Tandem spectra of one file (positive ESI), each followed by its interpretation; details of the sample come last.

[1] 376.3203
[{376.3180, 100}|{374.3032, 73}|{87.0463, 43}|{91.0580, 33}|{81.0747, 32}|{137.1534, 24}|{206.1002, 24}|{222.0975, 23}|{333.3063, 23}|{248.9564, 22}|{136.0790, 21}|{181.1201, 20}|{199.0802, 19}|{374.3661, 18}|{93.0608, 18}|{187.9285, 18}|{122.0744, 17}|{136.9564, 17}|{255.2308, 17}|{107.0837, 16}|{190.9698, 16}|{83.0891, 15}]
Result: Tentative composition C22H43NNaO2+. Another ion of the same compound would help confirm this. Much of the strong signal is not assigned to this ion. Eluted at 235 s.

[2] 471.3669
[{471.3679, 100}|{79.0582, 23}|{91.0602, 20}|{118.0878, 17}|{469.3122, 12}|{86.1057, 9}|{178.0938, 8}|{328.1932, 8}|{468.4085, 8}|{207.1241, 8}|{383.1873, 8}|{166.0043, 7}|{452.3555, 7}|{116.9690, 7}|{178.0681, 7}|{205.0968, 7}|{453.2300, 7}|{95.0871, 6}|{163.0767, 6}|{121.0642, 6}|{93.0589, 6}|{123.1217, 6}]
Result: Formula: undetermined. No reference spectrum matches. Eluted at 235 s.

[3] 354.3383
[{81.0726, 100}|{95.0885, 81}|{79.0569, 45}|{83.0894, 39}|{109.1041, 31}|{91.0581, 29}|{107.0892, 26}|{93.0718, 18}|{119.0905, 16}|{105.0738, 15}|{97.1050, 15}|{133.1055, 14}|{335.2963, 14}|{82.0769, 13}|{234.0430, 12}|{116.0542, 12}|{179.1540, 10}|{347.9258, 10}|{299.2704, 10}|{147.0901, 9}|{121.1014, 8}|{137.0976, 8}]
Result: Tentative composition C22H44NO2+. Much of the strong signal is not assigned to this ion. Eluted at 239 s.

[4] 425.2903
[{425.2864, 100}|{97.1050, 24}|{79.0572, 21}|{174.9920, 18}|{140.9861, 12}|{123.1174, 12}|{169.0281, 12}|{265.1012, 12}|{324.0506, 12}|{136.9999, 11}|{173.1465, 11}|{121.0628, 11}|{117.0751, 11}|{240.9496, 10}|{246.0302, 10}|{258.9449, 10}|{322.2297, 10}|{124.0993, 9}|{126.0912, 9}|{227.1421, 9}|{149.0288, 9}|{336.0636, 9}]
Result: Tentative composition C24H41O6+. Eluted at 240 s.

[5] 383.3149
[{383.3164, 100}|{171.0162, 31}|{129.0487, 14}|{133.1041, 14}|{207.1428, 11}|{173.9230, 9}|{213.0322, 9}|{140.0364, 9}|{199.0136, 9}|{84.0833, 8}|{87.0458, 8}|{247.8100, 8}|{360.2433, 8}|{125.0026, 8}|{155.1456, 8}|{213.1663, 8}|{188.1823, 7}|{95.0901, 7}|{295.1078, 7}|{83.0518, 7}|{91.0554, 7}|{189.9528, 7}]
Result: Formula: undetermined. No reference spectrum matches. Eluted at 244 s.

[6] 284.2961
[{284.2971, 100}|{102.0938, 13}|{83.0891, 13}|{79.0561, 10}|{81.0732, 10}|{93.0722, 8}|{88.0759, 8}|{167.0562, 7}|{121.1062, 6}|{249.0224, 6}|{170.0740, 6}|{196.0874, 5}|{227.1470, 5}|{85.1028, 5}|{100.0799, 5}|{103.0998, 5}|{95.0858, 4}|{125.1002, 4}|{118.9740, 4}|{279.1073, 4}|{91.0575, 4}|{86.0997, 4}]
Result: Tentative composition C18H38NO+. Eluted at 246 s.

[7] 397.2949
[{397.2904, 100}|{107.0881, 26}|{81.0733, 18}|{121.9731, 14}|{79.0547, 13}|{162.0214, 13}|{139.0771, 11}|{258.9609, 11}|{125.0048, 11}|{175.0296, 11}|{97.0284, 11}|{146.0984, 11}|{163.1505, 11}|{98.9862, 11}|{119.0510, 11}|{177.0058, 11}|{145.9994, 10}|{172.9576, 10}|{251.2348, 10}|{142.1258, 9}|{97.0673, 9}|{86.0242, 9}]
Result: Neutral losses: C6H10O4 to 251.2348. Formula: undetermined. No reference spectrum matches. Eluted at 246 s.

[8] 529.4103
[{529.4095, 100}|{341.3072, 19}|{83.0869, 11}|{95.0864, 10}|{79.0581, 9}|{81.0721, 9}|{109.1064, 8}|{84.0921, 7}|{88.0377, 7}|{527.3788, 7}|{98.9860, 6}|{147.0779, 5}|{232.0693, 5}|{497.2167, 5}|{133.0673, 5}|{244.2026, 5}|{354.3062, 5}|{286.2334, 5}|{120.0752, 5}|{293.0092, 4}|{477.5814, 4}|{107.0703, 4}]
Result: Formula: undetermined. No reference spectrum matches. Eluted at 247 s.

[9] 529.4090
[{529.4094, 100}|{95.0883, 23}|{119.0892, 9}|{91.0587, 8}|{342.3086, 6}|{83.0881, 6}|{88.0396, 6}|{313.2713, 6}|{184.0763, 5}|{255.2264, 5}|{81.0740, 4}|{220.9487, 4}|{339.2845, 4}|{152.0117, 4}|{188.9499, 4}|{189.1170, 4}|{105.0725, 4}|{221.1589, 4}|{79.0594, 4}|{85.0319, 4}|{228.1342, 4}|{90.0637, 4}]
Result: Formula: undetermined. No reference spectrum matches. Eluted at 248 s.

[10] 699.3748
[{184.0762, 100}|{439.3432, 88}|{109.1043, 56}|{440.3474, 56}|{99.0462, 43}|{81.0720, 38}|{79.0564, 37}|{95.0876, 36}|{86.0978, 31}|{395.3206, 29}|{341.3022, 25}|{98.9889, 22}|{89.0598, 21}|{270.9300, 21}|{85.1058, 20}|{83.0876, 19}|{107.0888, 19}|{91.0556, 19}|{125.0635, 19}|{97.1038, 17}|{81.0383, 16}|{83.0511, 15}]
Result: Formula: undetermined. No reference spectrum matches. Eluted at 248 s.

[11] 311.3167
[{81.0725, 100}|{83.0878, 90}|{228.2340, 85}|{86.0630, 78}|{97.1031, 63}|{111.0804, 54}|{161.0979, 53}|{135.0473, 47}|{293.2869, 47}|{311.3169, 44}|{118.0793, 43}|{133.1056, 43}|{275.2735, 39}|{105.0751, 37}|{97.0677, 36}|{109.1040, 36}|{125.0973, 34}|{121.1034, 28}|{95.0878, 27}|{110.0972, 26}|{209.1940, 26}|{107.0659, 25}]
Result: Formula: undetermined. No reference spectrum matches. Eluted at 249 s.

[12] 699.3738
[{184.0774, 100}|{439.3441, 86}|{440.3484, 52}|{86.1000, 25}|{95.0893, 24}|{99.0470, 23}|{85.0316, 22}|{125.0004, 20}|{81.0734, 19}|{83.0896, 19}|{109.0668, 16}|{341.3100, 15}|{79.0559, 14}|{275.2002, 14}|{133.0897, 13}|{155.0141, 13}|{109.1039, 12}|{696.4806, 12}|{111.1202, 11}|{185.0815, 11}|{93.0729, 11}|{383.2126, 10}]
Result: Ion formula C32H60O14P+; adduct and structure open. This scan alone may not settle the call. Much of the strong signal is not assigned to this ion. Eluted at 249 s.

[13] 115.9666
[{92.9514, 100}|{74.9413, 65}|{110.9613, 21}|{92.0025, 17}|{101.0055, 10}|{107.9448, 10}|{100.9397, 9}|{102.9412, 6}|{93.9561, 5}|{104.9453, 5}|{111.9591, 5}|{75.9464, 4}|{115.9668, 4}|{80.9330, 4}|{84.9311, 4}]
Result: Likely inorganic or metal-containing ion. Estimated probability 0.80. Eluted at 250 s.

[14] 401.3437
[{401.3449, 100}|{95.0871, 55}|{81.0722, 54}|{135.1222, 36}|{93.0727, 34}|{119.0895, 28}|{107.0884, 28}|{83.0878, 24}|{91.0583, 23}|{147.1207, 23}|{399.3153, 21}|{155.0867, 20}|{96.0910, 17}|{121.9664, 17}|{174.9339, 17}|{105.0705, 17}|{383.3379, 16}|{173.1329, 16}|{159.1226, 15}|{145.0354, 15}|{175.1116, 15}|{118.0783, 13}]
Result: Formula: undetermined. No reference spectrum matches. Eluted at 251 s.

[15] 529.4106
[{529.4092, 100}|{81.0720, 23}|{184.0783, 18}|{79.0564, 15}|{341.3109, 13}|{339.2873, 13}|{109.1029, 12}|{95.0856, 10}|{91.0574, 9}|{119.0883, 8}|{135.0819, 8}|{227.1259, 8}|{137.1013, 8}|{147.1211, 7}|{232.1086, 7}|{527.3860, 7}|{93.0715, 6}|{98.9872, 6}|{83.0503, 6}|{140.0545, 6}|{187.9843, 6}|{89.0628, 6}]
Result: Tentative composition C30H57O7+. Eluted at 251 s.

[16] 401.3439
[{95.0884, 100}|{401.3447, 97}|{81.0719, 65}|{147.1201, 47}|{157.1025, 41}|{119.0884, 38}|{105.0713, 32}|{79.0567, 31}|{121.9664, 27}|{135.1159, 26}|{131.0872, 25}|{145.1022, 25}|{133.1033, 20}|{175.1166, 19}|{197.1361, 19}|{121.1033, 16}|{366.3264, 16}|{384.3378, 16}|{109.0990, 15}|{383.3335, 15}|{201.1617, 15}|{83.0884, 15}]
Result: Ion formula C27H45O2+; adduct and structure open. Much of the strong signal is not assigned to this ion. Eluted at 252 s.

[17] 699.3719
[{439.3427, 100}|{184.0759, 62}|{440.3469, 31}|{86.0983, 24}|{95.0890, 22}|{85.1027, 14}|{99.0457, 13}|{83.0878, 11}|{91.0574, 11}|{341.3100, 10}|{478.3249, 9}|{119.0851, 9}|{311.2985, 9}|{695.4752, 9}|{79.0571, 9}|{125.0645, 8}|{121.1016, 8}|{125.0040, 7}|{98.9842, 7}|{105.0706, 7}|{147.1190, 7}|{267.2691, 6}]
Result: Formula: undetermined. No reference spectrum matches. Eluted at 252 s.

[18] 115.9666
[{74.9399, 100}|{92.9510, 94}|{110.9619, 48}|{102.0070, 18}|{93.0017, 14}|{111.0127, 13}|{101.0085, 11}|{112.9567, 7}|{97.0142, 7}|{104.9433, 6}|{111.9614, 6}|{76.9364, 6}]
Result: Likely inorganic or metal-containing ion. Estimated probability 0.80. Eluted at 253 s.

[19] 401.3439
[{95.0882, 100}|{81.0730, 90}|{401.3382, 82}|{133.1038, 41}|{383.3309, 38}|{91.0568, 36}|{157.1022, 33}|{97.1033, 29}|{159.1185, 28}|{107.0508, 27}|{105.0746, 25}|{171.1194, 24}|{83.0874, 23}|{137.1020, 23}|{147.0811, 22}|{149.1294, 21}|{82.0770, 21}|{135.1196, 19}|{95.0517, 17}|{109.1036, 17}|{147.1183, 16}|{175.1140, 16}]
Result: Ion formula C27H45O2+; adduct and structure open. Much of the strong signal is not assigned to this ion. Eluted at 253 s.

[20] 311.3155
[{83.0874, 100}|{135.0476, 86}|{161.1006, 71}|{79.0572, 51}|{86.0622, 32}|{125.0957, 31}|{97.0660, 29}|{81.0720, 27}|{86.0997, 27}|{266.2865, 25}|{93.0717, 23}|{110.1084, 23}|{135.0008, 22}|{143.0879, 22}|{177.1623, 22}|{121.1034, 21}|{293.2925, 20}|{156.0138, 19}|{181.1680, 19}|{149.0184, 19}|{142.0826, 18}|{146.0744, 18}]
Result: Formula: undetermined. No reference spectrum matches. Eluted at 253 s.

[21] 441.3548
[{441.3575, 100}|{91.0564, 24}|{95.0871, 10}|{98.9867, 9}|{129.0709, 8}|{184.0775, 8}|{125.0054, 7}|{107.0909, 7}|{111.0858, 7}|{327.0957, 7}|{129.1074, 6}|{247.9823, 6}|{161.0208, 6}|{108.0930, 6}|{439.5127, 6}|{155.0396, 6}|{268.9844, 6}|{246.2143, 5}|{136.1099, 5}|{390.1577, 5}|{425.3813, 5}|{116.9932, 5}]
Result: Formula: undetermined. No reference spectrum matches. Eluted at 256 s.

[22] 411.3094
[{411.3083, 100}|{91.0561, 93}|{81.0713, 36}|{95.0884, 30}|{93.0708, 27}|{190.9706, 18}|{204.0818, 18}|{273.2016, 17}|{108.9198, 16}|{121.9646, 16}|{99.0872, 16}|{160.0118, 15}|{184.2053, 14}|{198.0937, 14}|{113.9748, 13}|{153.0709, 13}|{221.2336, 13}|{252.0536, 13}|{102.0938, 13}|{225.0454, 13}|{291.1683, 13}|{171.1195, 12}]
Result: Formula: undetermined. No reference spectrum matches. Eluted at 261 s.

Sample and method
Organisms in the study include: Mus musculus, Leishmania major
Mass spectrometer: maXis
Study design: Mice were infected with Leishmania major in the footpad, and infected and uninfected footpad tissue was collected to profile host metabolite changes in cutaneous leishmaniasis. Tissue was extracted with aqueous and organic solvents and analysed by untargeted LC-MS/MS.
Preparation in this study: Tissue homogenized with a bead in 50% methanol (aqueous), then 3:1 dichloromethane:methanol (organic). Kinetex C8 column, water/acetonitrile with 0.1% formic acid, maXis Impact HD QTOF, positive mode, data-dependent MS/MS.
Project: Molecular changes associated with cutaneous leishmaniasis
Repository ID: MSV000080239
